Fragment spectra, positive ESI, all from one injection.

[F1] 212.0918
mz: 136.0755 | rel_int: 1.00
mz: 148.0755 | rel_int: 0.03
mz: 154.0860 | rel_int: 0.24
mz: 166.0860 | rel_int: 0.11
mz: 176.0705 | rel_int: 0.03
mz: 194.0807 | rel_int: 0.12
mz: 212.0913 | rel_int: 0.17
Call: Tentatively 4-[2-(2-hydroxyacetyl)pyrrol-1-yl]butanoic acid, O=C(O)CCCn1cccc1C(=O)CO (C10H13NO4, [M+H]+). (p = 0.52). tR 340 s.
Assigned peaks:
  m/z 136.0755 C8H10NO+ (C2H4O3 lost)
  m/z 154.0860 C8H12NO2+ (C2H2O2 lost)
  m/z 166.0860 C9H12NO2+ (CH2O2 lost)
  m/z 194.0807 C10H12NO3+ (H2O lost)
  m/z 212.0913 C10H14NO4+ (precursor)
Structure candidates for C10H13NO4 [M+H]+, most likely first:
  4-[2-(2-hydroxyacetyl)pyrrol-1-yl]butanoic acid, O=C(O)CCCn1cccc1C(=O)CO: 52%
  4-[2-formyl-5-(hydroxymethyl)pyrrol-1-yl]butanoic acid, O=Cc1ccc(CO)n1CCCC(=O)O: 5%
  something else: 43%

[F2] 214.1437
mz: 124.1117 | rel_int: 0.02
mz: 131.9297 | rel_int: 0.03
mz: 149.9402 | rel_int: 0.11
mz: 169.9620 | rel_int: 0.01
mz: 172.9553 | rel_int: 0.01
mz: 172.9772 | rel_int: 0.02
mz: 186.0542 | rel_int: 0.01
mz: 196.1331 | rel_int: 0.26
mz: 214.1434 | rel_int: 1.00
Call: Ion formula probably C11H20NO3+. (p = 0.60). tR 356 s.
Assigned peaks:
  m/z 124.1117 C8H14N+ (C3H6O3 lost)
  m/z 196.1331 C11H18NO2+ (H2O lost)
  m/z 214.1434 C11H20NO3+ (precursor)

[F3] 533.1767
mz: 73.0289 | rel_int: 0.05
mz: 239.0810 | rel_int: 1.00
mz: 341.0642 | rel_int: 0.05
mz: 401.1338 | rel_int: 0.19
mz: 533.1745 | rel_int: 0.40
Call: Ion formula probably C25H29N2O11+. (p = 0.71). tR 384 s.
Assigned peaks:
  m/z 73.0289 C3H5O2+
  m/z 239.0810 C14H11N2O2+
  m/z 401.1338 C20H21N2O7+
  m/z 533.1745 C25H29N2O11+ (precursor)

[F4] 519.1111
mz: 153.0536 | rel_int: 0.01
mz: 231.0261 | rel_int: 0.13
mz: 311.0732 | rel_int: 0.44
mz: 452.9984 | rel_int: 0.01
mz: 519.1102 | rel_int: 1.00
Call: Ion formula probably C22H24NaO13+. (p = 0.79). tR 393 s.
Assigned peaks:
  m/z 231.0261 C10H8NaO5+
  m/z 311.0732 C12H16NaO8+
  m/z 519.1102 C22H24NaO13+ (precursor)

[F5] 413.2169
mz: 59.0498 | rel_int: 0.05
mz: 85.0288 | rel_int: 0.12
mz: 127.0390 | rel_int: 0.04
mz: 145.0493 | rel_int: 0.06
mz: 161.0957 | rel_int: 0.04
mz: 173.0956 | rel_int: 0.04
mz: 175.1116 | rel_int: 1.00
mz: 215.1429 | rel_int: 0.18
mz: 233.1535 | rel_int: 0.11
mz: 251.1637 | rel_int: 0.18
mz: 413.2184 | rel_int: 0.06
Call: Likely formula C21H32O8 ([M+H]+, ion C21H33O8+). Likely class: Prenol lipids. (p = 0.80). tR 405 s.
Assigned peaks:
  m/z 59.0498 C3H7O+
  m/z 85.0288 C4H5O2+
  m/z 145.0493 C6H9O4+
  m/z 175.1116 C12H15O+
  m/z 215.1429 C15H19O+
  m/z 233.1535 C15H21O2+
  m/z 251.1637 C15H23O3+
  m/z 413.2184 C21H33O8+ (precursor)

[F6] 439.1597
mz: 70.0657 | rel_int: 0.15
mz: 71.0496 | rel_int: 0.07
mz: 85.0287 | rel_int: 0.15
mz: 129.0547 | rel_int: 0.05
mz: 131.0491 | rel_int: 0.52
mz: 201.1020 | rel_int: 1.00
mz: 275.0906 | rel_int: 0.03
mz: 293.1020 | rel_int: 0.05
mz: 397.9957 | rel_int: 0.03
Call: Fragments with one fitting formula: 85.0287 C4H5O2+, 71.0496 C4H7O+. tR 406 s.

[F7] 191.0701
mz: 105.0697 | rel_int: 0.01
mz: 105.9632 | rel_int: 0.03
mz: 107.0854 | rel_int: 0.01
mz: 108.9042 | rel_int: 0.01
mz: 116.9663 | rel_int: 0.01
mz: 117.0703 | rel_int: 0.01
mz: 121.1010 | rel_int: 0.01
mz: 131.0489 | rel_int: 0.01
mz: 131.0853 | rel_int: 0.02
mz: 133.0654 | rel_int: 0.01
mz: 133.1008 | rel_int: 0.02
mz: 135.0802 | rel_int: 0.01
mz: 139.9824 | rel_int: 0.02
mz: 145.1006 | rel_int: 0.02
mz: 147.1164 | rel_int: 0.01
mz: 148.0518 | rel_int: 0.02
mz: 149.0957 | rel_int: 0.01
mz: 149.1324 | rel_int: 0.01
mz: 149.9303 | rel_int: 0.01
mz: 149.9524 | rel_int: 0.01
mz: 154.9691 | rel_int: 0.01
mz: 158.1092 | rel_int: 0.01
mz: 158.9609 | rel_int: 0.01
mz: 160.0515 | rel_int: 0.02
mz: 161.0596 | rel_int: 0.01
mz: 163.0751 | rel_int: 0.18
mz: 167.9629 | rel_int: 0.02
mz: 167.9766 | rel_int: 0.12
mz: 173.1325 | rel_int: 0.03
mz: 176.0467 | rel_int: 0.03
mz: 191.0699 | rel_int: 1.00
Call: Ion formula C11H11O3+; adduct and structure open. tR 414 s.

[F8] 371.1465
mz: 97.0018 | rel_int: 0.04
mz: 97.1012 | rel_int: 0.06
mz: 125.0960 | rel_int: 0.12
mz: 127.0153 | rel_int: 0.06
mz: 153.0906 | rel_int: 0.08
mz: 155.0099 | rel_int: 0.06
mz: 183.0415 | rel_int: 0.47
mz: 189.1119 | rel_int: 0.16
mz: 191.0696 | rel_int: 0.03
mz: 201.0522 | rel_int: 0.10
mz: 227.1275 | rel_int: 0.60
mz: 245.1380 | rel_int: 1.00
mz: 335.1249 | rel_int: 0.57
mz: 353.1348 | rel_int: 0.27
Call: Ion formula probably C19H24NaO6+. (p = 0.70). tR 420 s.
Assigned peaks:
  m/z 97.1012 C7H13+
  m/z 125.0960 C8H13O+
  m/z 127.0153 C7H4NaO+
  m/z 153.0906 C9H13O2+
  m/z 183.0415 C10H8NaO2+
  m/z 189.1119 C9H17O4+
  m/z 201.0522 C10H10NaO3+
  m/z 227.1275 C12H19O4+
  m/z 245.1380 C12H21O5+

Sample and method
Source: Solanum
Instrument: Q Exactive Plus
Preparation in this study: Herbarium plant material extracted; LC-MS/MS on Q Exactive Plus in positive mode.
Method: positive mode, Q Exactive Plus
Material: herbarium plant specimen
Study: RFA Herbarium Solanum samples 2018
